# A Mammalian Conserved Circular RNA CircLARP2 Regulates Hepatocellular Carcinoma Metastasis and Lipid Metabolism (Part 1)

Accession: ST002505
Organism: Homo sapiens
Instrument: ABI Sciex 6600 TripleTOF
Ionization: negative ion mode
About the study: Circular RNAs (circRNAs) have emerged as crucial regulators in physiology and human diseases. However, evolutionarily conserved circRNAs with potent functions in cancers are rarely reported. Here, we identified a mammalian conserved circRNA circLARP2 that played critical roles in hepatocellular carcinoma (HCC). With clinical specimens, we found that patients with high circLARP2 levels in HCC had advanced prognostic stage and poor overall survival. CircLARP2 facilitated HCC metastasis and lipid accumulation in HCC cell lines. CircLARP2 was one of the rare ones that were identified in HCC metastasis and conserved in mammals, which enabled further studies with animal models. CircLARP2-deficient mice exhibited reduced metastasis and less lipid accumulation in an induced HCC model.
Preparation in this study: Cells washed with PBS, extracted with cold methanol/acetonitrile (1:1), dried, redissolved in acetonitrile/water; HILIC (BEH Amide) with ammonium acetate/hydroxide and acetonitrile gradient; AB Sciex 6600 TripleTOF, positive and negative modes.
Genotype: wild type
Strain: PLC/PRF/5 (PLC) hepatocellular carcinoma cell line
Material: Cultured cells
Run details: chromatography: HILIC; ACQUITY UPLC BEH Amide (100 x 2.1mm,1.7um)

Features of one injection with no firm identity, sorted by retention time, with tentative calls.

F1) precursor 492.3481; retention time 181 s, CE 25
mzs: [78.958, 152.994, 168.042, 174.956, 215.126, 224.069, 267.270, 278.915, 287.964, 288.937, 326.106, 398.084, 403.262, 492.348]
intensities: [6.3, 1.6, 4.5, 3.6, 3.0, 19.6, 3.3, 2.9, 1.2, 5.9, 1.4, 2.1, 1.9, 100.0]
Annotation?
[M-H]- of C25H52NO6P; a weak lead is CCCCCCCCCCCCCCCCC=COCC(O)COP(=O)(O)OCCN(C)C or something close to it.

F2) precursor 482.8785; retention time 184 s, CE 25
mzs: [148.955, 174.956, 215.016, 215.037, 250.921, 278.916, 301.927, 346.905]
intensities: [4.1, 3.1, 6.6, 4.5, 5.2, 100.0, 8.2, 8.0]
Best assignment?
Likely inorganic or metal-containing ion.

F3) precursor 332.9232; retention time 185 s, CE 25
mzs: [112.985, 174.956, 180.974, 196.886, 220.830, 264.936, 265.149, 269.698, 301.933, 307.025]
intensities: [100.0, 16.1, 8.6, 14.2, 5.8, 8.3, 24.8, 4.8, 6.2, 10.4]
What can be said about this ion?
Likely inorganic or metal-containing ion. A better scan would help confirm this.

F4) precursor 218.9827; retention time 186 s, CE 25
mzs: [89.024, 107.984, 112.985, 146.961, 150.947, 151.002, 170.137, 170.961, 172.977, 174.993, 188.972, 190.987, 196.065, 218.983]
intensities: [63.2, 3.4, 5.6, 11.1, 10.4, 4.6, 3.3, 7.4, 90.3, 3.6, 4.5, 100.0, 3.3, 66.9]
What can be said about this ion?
Likely inorganic or metal-containing ion.

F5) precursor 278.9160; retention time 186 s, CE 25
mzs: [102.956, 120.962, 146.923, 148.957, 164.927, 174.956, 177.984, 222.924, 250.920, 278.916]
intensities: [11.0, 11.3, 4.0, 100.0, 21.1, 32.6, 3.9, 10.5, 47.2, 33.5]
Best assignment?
Likely inorganic or metal-containing ion.

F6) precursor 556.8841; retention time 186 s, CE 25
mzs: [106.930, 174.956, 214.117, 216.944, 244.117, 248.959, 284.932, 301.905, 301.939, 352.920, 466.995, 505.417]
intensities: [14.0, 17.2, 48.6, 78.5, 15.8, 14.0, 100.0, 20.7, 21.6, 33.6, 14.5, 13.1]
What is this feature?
Likely inorganic or metal-containing ion.

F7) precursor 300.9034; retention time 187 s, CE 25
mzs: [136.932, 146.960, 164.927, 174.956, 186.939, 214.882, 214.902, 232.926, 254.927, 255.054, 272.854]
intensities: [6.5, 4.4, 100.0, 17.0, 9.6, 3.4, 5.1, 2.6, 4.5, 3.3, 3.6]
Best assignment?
Likely inorganic or metal-containing ion.

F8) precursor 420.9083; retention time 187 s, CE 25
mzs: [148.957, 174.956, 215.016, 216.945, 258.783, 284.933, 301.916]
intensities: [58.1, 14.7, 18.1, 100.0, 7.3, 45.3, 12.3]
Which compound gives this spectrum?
Likely inorganic or metal-containing ion.

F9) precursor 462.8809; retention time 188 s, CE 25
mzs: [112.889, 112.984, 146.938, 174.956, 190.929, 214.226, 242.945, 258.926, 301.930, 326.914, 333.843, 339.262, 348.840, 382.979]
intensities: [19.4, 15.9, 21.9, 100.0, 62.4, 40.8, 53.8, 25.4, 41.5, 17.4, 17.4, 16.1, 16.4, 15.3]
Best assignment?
Likely inorganic or metal-containing ion.

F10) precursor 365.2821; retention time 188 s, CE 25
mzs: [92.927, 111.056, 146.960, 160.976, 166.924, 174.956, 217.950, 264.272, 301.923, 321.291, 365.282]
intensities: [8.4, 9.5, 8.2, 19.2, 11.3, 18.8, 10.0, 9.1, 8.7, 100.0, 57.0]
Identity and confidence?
Tentative composition C21H37N2O3-. The spectrum may be mixed.
Assigned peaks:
- 111.056 C5H7N2O-
- 321.291 C20H37N2O- loss of CO2
- 365.282 C21H37N2O3- precursor

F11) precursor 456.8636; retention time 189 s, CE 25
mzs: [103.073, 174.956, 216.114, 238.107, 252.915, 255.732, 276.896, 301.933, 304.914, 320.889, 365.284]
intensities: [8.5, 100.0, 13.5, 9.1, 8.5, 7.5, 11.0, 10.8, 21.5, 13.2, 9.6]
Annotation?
Likely inorganic or metal-containing ion.

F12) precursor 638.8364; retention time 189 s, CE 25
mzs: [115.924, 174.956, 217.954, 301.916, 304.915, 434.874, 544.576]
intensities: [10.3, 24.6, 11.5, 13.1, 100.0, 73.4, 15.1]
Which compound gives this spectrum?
Likely inorganic or metal-containing ion.

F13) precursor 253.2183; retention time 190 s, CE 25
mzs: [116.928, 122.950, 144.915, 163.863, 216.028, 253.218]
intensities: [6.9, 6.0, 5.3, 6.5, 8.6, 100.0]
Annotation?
Composition C16H29O2-; not identified further.

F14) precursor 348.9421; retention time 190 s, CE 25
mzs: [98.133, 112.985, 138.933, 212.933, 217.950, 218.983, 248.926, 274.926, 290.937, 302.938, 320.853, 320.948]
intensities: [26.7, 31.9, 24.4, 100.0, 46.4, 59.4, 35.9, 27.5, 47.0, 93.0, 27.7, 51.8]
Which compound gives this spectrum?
Likely inorganic or metal-containing ion.

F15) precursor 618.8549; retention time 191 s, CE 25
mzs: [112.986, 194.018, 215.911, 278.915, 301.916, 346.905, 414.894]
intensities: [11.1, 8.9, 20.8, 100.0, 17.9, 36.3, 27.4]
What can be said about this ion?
Likely inorganic or metal-containing ion.

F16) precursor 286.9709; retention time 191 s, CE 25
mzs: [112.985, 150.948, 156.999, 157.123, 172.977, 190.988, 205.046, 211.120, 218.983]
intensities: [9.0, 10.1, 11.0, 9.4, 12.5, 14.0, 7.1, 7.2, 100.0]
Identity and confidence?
Likely inorganic or metal-containing ion.

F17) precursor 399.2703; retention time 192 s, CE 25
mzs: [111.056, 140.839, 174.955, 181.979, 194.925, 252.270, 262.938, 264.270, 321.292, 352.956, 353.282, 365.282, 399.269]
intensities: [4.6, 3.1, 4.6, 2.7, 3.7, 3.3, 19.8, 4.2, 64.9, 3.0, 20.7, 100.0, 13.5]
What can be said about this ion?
C21H39N2O3S-; most likely C21H40N2O3S as [M-H]-. No structure assigned.
Assigned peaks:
- 111.056 C5H7N2O-
- 264.270 C18H34N- loss of C3H5NO3S
- 321.292 C20H37N2O- loss of CH2O2S
- 353.282 C20H37N2O3- loss of CH2S
- 365.282 C21H37N2O3- loss of H2S
- 399.269 C21H39N2O3S- precursor

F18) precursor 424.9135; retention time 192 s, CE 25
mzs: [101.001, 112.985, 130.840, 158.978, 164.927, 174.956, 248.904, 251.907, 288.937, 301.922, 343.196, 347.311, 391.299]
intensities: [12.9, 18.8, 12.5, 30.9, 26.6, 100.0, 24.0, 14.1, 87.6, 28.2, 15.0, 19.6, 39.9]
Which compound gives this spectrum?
Likely inorganic or metal-containing ion.

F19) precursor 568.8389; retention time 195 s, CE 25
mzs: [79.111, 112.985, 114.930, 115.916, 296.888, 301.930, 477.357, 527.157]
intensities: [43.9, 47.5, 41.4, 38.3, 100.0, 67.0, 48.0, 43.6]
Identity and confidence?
Likely inorganic or metal-containing ion.

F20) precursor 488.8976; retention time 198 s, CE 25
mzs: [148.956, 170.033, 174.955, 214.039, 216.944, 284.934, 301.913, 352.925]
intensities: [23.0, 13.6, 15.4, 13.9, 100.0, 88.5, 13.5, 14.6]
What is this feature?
Likely inorganic or metal-containing ion.

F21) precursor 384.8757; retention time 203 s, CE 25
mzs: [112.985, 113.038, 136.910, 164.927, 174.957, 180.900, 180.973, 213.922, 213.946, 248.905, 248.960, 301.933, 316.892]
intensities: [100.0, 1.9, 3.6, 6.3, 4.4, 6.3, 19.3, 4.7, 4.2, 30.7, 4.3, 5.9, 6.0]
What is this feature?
Likely inorganic or metal-containing ion. The spectrum may be mixed.

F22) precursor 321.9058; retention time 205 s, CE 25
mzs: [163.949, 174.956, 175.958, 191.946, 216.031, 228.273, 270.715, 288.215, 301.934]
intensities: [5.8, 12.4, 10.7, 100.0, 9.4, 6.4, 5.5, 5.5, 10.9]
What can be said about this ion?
Likely inorganic or metal-containing ion.

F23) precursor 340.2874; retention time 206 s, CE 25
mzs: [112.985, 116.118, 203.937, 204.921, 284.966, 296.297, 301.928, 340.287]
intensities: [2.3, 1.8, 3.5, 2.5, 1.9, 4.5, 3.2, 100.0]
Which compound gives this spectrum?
[M-H]- of C20H39NO3; a weak lead is N-octadecanoyl-glycine, CCCCCCCCCCCCCCCCCC(=O)NCC(=O)O or something close to it.

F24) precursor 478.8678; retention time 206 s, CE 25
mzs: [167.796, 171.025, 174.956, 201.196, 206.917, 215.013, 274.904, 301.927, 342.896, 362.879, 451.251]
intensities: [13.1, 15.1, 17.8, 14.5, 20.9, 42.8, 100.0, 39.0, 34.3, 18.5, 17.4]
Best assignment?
Likely inorganic or metal-containing ion.

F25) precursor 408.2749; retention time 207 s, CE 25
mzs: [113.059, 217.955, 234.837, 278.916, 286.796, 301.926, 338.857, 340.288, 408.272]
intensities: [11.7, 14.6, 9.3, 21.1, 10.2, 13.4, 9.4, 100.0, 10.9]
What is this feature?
Tentative composition C21H39NNaO5-. Another ion of the same compound would help confirm this.
Assigned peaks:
- 113.059 C4H10NaO2-
- 340.288 C20H38NO3- loss of CHNaO2
- 408.272 C21H39NNaO5- precursor

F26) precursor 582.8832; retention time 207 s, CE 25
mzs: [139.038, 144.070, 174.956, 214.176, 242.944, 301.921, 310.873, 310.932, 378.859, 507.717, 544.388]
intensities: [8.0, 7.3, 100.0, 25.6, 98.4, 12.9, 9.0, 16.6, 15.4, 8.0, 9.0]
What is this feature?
Likely inorganic or metal-containing ion.

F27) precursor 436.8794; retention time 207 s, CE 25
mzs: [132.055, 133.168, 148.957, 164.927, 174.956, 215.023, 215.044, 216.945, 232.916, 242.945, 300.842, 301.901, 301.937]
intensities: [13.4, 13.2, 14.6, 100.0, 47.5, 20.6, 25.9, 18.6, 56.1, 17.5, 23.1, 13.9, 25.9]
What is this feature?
Likely inorganic or metal-containing ion.

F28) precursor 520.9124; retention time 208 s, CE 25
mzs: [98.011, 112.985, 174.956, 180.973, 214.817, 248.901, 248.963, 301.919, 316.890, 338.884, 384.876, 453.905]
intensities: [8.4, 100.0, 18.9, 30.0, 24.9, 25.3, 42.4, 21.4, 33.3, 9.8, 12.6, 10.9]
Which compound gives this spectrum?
Likely inorganic or metal-containing ion.

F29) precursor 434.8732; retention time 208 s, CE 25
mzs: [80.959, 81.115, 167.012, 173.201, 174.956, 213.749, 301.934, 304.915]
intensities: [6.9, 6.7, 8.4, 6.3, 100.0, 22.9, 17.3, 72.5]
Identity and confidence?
Likely inorganic or metal-containing ion.
